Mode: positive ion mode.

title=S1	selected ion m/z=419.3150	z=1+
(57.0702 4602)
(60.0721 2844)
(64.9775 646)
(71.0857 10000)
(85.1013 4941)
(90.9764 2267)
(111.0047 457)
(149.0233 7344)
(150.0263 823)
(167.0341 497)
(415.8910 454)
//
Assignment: Formula candidates: C26H43O4+ (64% of fragment height). The first would be C26H42O4 as [M+H]+. If C26H43O4+: fragment formulas: 167.0341 C8H7O4+, 149.0233 C8H5O3+, 85.1013 C6H13+, 71.0857 C5H11+, 57.0702 C4H9+. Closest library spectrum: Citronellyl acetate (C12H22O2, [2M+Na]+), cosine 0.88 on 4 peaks; too weak to name it. Observed at 2.4 min.

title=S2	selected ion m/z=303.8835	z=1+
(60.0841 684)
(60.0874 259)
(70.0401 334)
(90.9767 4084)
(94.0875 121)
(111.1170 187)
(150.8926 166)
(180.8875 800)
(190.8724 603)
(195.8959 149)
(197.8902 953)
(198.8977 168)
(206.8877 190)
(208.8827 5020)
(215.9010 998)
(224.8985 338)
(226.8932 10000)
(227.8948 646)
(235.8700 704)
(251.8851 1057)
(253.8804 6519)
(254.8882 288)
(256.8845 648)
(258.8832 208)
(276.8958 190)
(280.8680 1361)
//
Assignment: Reads as inorganic or metal-containing ion. Confidence 0.80. Observed at 1.8 min.

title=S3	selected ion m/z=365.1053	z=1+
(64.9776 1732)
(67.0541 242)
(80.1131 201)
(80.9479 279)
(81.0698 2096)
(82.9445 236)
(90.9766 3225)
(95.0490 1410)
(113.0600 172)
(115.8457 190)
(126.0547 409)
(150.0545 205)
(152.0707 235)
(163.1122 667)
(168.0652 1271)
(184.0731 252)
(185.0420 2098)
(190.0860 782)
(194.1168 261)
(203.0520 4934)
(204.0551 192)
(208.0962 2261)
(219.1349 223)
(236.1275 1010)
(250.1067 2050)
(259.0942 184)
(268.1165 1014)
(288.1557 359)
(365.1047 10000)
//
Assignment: Tentative composition C12H22NaO11+. Observed at 3.2 min.

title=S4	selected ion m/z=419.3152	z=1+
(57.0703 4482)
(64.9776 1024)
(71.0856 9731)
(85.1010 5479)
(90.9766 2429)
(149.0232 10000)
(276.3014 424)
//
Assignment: Formula candidates: C26H43O4+ (77% of fragment height). The first would be C26H42O4 as [M+H]+. If C26H43O4+: peaks explained: 149.0232 C8H5O3+, 85.1010 C6H13+, 71.0856 C5H11+, 57.0703 C4H9+. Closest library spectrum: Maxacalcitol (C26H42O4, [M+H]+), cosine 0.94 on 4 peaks; too weak to name it. Observed at 2.1 min.

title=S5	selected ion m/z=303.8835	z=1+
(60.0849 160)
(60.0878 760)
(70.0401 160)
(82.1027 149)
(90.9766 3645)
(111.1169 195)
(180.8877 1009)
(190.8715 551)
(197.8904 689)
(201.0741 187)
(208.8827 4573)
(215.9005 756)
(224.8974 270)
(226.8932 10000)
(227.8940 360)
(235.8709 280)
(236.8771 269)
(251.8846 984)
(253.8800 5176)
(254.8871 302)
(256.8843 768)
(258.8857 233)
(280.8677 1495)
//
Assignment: Reads as inorganic or metal-containing ion. Confidence 0.80. Observed at 2.3 min.

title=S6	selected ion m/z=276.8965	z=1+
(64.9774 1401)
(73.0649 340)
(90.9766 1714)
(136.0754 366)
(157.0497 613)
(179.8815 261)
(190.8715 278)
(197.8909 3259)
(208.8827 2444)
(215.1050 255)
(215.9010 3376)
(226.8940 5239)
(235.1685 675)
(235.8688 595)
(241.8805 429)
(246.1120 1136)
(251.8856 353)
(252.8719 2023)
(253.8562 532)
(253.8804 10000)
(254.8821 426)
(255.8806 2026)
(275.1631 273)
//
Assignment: Reads as inorganic or metal-containing ion. Confidence 0.80. Observed at 2.1 min.

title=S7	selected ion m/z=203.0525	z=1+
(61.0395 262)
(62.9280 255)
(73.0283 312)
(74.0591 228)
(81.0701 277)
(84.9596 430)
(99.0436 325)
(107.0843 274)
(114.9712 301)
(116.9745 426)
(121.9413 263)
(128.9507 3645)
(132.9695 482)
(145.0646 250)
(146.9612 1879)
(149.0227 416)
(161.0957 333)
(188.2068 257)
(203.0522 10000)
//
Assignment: Low-mass fragments fit 73.0283 C3H5O2+. Observed at 1.8 min.

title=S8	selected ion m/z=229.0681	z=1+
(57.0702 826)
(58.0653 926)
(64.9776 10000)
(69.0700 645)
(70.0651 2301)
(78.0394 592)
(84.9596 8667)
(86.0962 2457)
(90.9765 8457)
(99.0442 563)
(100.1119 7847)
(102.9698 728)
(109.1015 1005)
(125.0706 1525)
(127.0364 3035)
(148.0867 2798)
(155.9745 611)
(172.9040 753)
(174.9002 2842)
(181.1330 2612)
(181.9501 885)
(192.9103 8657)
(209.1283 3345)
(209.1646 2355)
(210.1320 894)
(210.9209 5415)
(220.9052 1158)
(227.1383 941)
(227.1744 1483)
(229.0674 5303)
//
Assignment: Low-mass fragments fit 148.0867 C8H10N3+, 99.0442 C5H7O2+, 70.0651 C4H8N+, 69.0700 C5H9+, 58.0653 C3H8N+, 57.0702 C4H9+. Observed at 1.7 min.

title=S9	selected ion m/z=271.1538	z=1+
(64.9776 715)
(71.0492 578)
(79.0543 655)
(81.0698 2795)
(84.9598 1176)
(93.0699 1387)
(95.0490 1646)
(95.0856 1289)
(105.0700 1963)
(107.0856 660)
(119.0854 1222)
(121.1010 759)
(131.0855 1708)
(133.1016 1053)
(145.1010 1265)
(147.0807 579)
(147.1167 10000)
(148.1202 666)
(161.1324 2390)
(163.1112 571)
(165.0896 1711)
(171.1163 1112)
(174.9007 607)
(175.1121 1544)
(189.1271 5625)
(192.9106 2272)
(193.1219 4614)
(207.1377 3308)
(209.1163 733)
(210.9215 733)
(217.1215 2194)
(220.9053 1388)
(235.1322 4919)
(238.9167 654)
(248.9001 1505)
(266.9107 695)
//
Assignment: Ion C14H23O5+, likely [M+H]+ of C14H22O5; structure open. Confidence 0.80. Observed at 3.2 min.
Peak formulas, by exact mass: 235.1322 C14H19O3+ (2 H2O lost) | 217.1215 C14H17O2+ (3 H2O lost) | 209.1163 C12H17O3+ (C2H6O2 lost) | 207.1377 C13H19O2+ (CH2O2 + H2O lost) | 193.1219 C12H17O2+ (C2H6O3 lost) | 189.1271 C13H17O+ (CH6O4 lost) | 175.1121 C12H15O+ (C2H8O4 lost) | 171.1163 C13H15+ (CH8O5 lost) | 163.1112 C11H15O+ (C3H8O4 lost) | 161.1324 C12H17+ (C2H6O5 lost) | 147.1167 C11H15+ (C3H8O5 lost) | 147.0807 C10H11O+ (C4H12O4 lost) | 145.1010 C11H13+ (C3H10O5 lost) | 133.1016 C10H13+ (C4H10O5 lost) | 131.0855 C10H11+ (C4H12O5 lost) | 121.1010 C9H13+ (C5H10O5 lost) | 119.0854 C9H11+ (C5H12O5 lost) | 107.0856 C8H11+ (C6H12O5 lost) | 105.0700 C8H9+ (C6H14O5 lost) | 95.0856 C7H11+ (C7H12O5 lost) | 95.0490 C6H7O+ (C8H16O4 lost) | 93.0699 C7H9+ (C7H14O5 lost) | 81.0698 C6H9+ (C8H14O5 lost) | 79.0543 C6H7+ (C8H16O5 lost) | 71.0492 C4H7O+

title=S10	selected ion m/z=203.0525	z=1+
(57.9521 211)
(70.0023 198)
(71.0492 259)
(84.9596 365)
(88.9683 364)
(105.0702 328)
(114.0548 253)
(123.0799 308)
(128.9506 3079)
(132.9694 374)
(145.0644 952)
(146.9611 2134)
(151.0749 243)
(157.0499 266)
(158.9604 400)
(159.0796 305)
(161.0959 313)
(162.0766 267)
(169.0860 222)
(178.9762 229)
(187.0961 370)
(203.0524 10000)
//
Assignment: Low-mass fragments fit 105.0702 C8H9+, 71.0492 C4H7O+. Observed at 2.4 min.

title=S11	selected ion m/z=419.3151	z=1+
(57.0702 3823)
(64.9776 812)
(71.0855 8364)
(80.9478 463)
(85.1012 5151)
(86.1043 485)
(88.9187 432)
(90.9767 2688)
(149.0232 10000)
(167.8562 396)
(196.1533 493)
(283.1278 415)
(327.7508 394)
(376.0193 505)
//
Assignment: Formula candidates: C26H43O4+ (57% of fragment height). The first would be C26H42O4 as [M+H]+. If C26H43O4+: fragments: 149.0232 C8H5O3+, 85.1012 C6H13+, 71.0855 C5H11+, 57.0702 C4H9+. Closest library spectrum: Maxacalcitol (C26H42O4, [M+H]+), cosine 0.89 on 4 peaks; too weak to name it. Observed at 2.6 min.

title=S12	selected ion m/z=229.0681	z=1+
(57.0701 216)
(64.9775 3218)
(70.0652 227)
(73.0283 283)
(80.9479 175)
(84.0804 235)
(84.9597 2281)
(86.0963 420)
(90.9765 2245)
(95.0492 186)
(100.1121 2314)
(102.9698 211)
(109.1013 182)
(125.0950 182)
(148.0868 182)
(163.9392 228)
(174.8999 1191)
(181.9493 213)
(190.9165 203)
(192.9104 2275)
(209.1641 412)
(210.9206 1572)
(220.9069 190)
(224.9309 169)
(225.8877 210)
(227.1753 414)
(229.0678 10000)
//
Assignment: Low-mass fragments fit 148.0868 C8H10N3+, 73.0283 C3H5O2+, 70.0652 C4H8N+, 57.0701 C4H9+. Observed at 1.9 min.

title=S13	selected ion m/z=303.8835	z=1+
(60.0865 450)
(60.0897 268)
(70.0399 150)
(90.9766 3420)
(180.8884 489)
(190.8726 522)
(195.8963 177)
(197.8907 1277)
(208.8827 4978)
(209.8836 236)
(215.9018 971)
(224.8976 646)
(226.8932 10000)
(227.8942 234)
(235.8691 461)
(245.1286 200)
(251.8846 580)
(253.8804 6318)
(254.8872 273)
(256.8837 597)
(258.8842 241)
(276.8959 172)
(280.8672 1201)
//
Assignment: Reads as inorganic or metal-containing ion. Confidence 0.80. Observed at 1.6 min.

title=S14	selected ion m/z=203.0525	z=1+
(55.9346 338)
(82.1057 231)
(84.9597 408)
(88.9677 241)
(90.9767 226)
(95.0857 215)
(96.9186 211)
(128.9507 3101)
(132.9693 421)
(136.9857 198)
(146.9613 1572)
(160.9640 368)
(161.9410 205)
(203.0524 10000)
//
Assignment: Likely iron adduct ion: FeC11H15+. Confidence 0.77. Observed at 2.0 min.

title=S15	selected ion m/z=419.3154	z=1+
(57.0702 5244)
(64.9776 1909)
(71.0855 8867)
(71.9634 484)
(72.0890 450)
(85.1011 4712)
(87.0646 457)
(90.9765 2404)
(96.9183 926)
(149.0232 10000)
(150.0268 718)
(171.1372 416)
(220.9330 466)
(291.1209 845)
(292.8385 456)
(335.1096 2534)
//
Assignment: Formula candidates: C26H43O4+ (51% of fragment height). The first would be C26H42O4 as [M+H]+. If C26H43O4+: main product ions: 171.1372 C10H19O2+, 149.0232 C8H5O3+, 85.1011 C6H13+, 71.0855 C5H11+, 57.0702 C4H9+. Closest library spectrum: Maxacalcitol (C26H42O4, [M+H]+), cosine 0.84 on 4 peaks; too weak to name it. Observed at 3.1 min.

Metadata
Organisms in the study include: Aspergillus, Cladosporium
MS platform: Q Exactive Plus
Study design: Untargeted LC-MS metabolomics of chloroform:methanol extracts of fungi (Aspergillus and Cladosporium) isolated from a cenote, including co-cultures, analysed by molecular networking. Only one run is available, so no comparison is supported.
Preparation in this study: Fungal cultures extracted with chloroform:methanol; LC-MS/MS on a Q Exactive Plus.
Sample metadata: extract: chloroform:methanol; method: Q Exactive Plus
Study: Molecular Networking of coculture Aspergillus spp. NCA257, NCA276 and Cladosporium sp. NCA273
Repository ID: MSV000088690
